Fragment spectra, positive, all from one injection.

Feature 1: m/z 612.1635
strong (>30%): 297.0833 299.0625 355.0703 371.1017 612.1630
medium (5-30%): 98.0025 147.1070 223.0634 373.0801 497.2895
Reads as siloxane background ion. A better scan would help confirm this. Retention time: 7.4 min.

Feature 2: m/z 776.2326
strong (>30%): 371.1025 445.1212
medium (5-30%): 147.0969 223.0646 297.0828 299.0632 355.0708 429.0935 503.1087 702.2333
Reads as siloxane background ion. A better scan would help confirm this. Retention time: 7.5 min.

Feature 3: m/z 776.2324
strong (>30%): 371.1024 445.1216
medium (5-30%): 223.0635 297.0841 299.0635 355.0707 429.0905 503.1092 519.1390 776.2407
Reads as siloxane background ion. A better scan would help confirm this. Retention time: 7.4 min.

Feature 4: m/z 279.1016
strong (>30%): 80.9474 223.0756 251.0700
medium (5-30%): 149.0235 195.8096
Best ion formula, uncertain: C18H15O3+. Retention time: 7.5 min.
Assigned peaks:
- 149.0235 C8H5O3+
- 223.0756 C15H11O2+
- 251.0700 C16H11O3+

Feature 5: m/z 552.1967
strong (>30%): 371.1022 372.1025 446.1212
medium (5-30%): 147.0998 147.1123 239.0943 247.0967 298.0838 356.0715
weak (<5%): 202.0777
Reads as siloxane background ion. A better scan would help confirm this. Retention time: 7.4 min.

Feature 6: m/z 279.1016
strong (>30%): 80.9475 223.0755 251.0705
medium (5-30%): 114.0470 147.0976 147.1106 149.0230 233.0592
Best ion formula, uncertain: C18H15O3+. Retention time: 7.7 min.
Assigned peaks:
- 149.0230 C8H5O3+
- 223.0755 C15H11O2+
- 233.0592 C16H9O2+
- 251.0705 C16H11O3+

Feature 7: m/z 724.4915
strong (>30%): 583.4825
Best ion formula, uncertain: C40H71NO8P+. A better scan would help confirm this. Retention time: 7.5 min.
Assigned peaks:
- 583.4825 C35H68O4P+

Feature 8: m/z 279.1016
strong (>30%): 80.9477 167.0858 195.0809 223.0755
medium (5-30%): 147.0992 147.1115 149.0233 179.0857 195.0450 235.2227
Best ion formula, uncertain: C18H15O3+. Retention time: 7.6 min.
Assigned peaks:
- 149.0233 C8H5O3+
- 167.0858 C13H11+
- 179.0857 C14H11+
- 195.0809 C14H11O+
- 223.0755 C15H11O2+

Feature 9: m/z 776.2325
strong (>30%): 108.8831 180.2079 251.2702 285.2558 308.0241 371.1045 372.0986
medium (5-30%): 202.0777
Reads as siloxane background ion. A better scan would help confirm this. Retention time: 7.5 min.

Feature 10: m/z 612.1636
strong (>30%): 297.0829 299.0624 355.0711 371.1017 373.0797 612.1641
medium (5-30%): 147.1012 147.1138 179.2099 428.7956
Reads as siloxane background ion. A better scan would help confirm this. Retention time: 7.5 min.

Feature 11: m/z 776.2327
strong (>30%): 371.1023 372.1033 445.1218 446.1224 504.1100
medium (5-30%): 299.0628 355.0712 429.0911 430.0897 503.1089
Reads as siloxane background ion. A better scan would help confirm this. Retention time: 7.4 min.

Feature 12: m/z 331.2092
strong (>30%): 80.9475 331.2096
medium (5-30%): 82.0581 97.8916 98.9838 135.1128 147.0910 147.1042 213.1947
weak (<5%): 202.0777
Low-mass fragments fit 147.0910 C9H11N2+, 135.1128 C5H15N2O2+. Retention time: 7.7 min.

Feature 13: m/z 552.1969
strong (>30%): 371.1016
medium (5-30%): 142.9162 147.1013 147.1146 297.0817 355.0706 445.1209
Reads as siloxane background ion. A better scan would help confirm this. Retention time: 7.5 min.

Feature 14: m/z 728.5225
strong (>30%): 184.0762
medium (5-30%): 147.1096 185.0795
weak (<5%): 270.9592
Likely formula C40H74NO8P ([M+H]+, ion C40H75NO8P+). Likely class: Glycerophospholipids. Retention time: 7.5 min.
Assigned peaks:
- 184.0762 C12H10NO+

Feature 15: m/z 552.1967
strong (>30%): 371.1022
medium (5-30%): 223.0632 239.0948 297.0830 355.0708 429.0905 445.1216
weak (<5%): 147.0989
Reads as siloxane background ion. A better scan would help confirm this. Retention time: 7.4 min.

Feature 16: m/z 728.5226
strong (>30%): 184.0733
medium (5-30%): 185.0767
Likely formula C40H74NO8P ([M+H]+, ion C40H75NO8P+). Retention time: 7.6 min.
Assigned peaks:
- 184.0733 C5H15NO4P+

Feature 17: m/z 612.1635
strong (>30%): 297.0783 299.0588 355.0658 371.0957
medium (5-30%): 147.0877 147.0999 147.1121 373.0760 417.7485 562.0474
Reads as siloxane background ion. A better scan would help confirm this. Retention time: 7.5 min.

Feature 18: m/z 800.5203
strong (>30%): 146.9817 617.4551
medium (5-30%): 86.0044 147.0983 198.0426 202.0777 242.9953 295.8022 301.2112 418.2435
A weak lead: PC 36:6, C44H76NO8P, [M+Na]+. Retention time: 7.6 min.
Assigned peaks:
- 146.9817 C2H5NaO4P+
- 617.4551 C41H61O4+

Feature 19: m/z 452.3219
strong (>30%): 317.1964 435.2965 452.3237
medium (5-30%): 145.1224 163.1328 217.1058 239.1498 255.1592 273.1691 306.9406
Best ion formula, uncertain: C22H46NO8+. Retention time: 7.6 min.

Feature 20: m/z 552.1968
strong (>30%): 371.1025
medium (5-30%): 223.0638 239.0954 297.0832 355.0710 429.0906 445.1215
Reads as siloxane background ion. A better scan would help confirm this. Retention time: 7.4 min.

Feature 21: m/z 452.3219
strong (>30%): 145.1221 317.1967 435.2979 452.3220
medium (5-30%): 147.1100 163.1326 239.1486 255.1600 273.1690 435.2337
Low-mass fragments fit 163.1326 C8H19O3+, 145.1221 C8H17O2+. Retention time: 7.6 min.

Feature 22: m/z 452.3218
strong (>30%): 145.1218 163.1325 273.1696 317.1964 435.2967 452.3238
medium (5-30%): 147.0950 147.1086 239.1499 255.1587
Low-mass fragments fit 163.1325 C8H19O3+, 145.1218 C8H17O2+. Retention time: 7.4 min.

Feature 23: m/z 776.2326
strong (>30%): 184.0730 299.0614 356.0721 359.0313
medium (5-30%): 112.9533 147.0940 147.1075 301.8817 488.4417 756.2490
Reads as siloxane background ion. A better scan would help confirm this. Retention time: 7.5 min.

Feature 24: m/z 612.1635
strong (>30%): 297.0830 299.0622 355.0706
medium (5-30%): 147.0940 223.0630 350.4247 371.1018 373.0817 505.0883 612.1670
Reads as siloxane background ion. A better scan would help confirm this. Retention time: 7.4 min.

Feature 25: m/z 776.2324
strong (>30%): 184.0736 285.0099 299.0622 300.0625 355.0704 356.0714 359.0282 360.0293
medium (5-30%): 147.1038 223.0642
Reads as siloxane background ion. Retention time: 7.4 min.

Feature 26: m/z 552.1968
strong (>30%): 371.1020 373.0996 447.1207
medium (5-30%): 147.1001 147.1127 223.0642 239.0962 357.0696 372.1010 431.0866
Reads as siloxane background ion. A better scan would help confirm this. Retention time: 7.4 min.

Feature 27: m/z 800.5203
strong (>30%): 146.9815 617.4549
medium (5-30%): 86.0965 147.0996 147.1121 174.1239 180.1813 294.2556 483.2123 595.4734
Likely formula C44H76NO8P ([M+Na]+, ion C44H76NNaO8P+). Likely class: Glycerophospholipids. Retention time: 7.4 min.
Assigned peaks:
- 86.0965 C5H12N+
- 146.9815 C2H5NaO4P+
- 595.4734 C42H61NO+•
- 617.4549 C41H61O4+

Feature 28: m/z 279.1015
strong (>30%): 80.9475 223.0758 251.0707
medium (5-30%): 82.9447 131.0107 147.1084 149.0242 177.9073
Best ion formula, uncertain: C18H15O3+. This spectrum alone may not be enough to confirm it. Retention time: 7.4 min.
Candidates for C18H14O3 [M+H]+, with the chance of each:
- 2-ethoxy-3-phenylnaphthalene-1,4-dione, CCOC1=C(c2ccccc2)C(=O)c2ccccc2C1=O: 0.18
- other: 0.82
Assigned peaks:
- 223.0758 C15H11O2+
- 251.0707 C16H11O3+

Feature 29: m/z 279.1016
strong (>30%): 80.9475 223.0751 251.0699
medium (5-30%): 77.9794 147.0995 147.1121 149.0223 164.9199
Best ion formula, uncertain: C18H15O3+. Retention time: 7.5 min.
Assigned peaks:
- 149.0223 C8H5O3+
- 223.0751 C15H11O2+
- 251.0699 C16H11O3+

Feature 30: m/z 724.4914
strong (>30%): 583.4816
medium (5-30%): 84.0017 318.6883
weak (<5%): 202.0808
Best ion formula, uncertain: C40H71NO8P+. A better scan would help confirm this. Retention time: 7.6 min.

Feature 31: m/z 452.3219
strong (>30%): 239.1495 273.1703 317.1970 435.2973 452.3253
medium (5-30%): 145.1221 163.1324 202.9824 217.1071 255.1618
Best ion formula, uncertain: C22H46NO8+. Retention time: 7.5 min.

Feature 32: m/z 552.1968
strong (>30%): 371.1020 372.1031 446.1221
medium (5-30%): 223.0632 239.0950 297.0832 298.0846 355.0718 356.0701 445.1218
Reads as siloxane background ion. A better scan would help confirm this. Retention time: 7.4 min.

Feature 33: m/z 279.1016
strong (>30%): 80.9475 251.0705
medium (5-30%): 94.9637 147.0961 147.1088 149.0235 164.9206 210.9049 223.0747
Best ion formula, uncertain: C18H15O3+. Retention time: 7.6 min.
Assigned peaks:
- 149.0235 C8H5O3+
- 223.0747 C15H11O2+
- 251.0705 C16H11O3+

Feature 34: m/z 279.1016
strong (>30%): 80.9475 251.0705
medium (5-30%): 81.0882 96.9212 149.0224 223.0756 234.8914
Best ion formula, uncertain: C18H15O3+. Retention time: 7.5 min.
Assigned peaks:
- 149.0224 C8H5O3+
- 223.0756 C15H11O2+
- 251.0705 C16H11O3+

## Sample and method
Instrument: Orbitrap ID-X
Sample metadata: run type: pooled QC; method: reverse phase, positive mode, MS/MS without DDA, Orbitrap ID-X
Project: Komagataella phaffii lipids RP IDX
Tags: yeast, RP, lipids
MassIVE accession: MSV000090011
